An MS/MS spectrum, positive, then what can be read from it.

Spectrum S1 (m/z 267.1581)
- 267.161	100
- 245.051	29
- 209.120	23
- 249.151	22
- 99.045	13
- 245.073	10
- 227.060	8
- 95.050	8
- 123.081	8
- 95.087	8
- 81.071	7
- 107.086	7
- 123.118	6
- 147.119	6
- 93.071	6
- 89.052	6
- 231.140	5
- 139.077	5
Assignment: Composition C15H23O4+; not identified further. A better scan would help confirm this. It comes off at 182 s.

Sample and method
Listed for the study as a whole: Homo sapiens, environmental samples
Mass spectrometer: Orbitrap (Q-Exactive)
Preparation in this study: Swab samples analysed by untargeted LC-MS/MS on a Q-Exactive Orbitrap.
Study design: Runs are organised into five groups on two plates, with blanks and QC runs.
This injection: material: swab
